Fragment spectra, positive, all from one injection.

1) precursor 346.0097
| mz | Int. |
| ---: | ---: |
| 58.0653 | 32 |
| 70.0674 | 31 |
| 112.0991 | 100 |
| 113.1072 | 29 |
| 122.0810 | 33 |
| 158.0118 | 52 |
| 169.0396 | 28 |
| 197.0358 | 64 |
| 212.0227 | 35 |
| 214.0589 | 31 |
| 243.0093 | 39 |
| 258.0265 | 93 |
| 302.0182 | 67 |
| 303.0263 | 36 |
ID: Small ions: 122.0810 C4H12NO3+, 113.1072 C6H13N2+, 58.0653 C3H8N+. No confident formula. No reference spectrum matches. Elutes at 57.1 min.

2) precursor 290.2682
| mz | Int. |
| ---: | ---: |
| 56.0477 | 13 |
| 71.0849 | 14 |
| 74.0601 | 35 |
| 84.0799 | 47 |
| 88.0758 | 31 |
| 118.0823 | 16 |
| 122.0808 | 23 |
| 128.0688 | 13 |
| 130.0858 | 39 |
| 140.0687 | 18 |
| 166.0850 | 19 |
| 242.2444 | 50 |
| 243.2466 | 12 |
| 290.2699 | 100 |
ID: Peaks explained: 130.0858 C6H12NO2+, 122.0808 C4H12NO3+, 88.0758 C4H10NO+, 84.0799 C5H10N+, 74.0601 C3H8NO+, 71.0849 C5H11+. Ion formula probably C16H36NO3+. Elutes at 57.2 min.

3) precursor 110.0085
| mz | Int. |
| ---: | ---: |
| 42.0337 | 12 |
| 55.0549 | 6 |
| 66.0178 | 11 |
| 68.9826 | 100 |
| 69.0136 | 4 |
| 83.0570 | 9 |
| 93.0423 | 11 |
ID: Neutral losses: CO2 to 66.0178. No confident formula. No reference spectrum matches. Elutes at 57.6 min.

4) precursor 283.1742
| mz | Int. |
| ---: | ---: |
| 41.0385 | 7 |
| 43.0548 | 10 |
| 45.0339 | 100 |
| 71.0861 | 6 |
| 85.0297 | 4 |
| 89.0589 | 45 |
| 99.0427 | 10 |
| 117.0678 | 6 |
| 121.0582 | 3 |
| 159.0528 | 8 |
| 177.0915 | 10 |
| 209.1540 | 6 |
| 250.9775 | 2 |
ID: Tentatively Hexaethylene glycol, OCCOCCOCCOCCOCCOCCO (C12H26O7, [M+H]+). Class: Organooxygen compounds. Estimated probability 0.66. Elutes at 57.5 min.
Possible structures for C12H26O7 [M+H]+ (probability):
Hexaethylene glycol, OCCOCCOCCOCCOCCOCCO: 66%
other: 34%

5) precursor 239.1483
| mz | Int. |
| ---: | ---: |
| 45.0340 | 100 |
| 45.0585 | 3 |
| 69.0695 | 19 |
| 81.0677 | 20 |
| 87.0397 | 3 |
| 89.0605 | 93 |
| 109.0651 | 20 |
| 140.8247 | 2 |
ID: [M+H]+ of C10H22O6, probably pentaethylene glycol, OCCOCCOCCOCCOCCO. Class: Organooxygen compounds. Estimated probability 0.76. Elutes at 57.1 min.
Possible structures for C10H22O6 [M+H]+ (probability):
pentaethylene glycol, OCCOCCOCCOCCOCCO: 76%
other: 24%

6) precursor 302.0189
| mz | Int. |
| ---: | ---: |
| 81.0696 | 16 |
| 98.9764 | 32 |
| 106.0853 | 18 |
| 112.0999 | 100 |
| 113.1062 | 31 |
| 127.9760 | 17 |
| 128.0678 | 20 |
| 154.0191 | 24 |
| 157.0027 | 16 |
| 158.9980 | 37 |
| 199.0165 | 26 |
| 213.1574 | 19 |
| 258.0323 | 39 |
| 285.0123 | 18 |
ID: Small ions: 81.0696 C6H9+. No confident formula. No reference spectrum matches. Elutes at 57.4 min.

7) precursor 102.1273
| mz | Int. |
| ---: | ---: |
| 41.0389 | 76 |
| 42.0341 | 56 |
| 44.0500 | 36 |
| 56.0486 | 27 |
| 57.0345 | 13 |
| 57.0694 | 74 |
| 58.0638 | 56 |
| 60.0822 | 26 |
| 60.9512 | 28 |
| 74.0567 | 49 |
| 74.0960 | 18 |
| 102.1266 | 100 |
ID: Neutral losses: C2H4 to 74.0960, C2H7N to 57.0694. Fragment formulas: 57.0694 C4H9+, 41.0389 C3H5+. Tentatively N,N-dimethylbutylamine, CCCCN(C)C (C6H15N, [M+H]+). Elutes at 57.6 min.

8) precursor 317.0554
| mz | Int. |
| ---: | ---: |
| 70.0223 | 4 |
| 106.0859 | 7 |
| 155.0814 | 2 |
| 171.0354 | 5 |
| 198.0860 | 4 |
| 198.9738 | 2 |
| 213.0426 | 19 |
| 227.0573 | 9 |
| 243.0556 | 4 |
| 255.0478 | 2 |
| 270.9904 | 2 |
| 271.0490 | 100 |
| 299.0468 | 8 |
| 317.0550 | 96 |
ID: Neutral losses: CH2O2 to 271.0490. Ion formula probably C13H12F3N2O2S+. A better scan would help confirm this. Estimated probability 0.67. Elutes at 56.9 min.
Possible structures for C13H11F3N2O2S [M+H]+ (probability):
CC(C(=O)O)c1ccc(Nc2nc(C(F)(F)F)cs2)cc1: 26%
other: 74%

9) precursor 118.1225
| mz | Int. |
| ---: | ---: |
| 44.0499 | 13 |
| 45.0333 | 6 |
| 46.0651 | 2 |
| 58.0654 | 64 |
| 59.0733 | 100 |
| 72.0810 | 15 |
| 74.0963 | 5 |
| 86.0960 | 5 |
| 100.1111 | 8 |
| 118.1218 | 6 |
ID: Neutral losses: C2H6O to 72.0810. [M+H]+ of C6H15NO, probably N,N-Diethylethanolamine, CCN(CC)CCO. Class: Organonitrogen compounds. Estimated probability 0.80. Elutes at 57.3 min.
Possible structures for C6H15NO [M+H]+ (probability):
N,N-Diethylethanolamine, CCN(CC)CCO: 80%
other: 20%

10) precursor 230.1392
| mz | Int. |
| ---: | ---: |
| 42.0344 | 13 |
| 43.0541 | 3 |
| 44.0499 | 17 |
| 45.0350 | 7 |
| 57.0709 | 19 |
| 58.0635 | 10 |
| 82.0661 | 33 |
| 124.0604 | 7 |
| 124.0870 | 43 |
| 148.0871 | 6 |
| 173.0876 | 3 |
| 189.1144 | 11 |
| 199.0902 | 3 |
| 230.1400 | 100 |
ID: Ion formula probably C12H16N5+. Class: Diazines. Estimated probability 0.80. Elutes at 57.0 min.

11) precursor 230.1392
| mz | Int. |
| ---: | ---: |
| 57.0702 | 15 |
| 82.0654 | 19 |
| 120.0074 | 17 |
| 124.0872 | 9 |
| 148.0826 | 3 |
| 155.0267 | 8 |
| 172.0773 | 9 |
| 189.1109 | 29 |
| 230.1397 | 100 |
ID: The ion is C12H16N5+. A better scan would help confirm this. Elutes at 57.6 min.

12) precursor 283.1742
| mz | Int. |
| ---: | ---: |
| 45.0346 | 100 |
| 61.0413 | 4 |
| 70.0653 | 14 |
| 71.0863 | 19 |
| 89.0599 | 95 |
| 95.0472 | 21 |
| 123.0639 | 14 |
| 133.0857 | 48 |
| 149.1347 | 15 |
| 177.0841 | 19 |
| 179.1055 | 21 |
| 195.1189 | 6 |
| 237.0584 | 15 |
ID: Small ions: 89.0599 C4H9O2+, 71.0863 C5H11+, 70.0653 C4H8N+. Commonly read as 89.0599 (polyethylene glycol unit), though other structures fit. No confident formula. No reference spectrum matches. Elutes at 57.0 min.

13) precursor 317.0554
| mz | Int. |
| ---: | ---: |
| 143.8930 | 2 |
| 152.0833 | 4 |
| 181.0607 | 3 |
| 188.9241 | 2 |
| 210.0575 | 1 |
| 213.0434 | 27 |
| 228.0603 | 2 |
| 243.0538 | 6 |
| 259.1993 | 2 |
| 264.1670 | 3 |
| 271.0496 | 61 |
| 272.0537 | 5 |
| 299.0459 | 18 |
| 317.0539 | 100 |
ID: Neutral losses: H2O to 299.0459, CH2O2 to 271.0496, C2H2O3 to 243.0538. Candidate ion formulas, none certain: C10H13N4O6S+ (79% of fragment height). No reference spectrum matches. Elutes at 57.5 min.

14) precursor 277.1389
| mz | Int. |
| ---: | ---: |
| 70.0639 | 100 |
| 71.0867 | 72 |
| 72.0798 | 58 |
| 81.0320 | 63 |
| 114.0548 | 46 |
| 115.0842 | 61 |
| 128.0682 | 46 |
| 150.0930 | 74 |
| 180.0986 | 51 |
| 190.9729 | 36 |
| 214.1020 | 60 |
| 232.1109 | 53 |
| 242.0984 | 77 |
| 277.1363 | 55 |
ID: Small ions: 114.0548 C5H8NO2+, 72.0798 C4H10N+, 70.0639 C4H8N+. Commonly read as 70.0639 (proline immonium), though other structures fit. No confident formula. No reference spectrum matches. Elutes at 57.3 min.

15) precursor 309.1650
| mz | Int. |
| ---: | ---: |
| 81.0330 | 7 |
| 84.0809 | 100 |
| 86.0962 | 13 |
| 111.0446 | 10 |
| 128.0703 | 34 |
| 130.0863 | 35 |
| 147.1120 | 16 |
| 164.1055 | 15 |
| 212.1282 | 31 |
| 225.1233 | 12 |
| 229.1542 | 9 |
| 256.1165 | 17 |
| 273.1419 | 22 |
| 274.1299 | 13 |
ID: Neutral losses: C6H10O5 to 147.1120. [M+H]+ of C12H24N2O7; a weak lead is fructosyl-lysine, NC(CCCCNCC(=O)C(O)C(O)C(O)CO)C(=O)O or something close to it. Class: Carboxylic acids and derivatives. Estimated probability 0.66. Elutes at 57.2 min.
Possible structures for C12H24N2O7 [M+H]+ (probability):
fructosyl-lysine, NC(CCCCNCC(=O)C(O)C(O)C(O)CO)C(=O)O: 40%
other: 60%

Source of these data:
Organism or sample type: Homo sapiens
MS platform: 6545 Q-TOF LC/MS
Dose: 15 uL injection
Data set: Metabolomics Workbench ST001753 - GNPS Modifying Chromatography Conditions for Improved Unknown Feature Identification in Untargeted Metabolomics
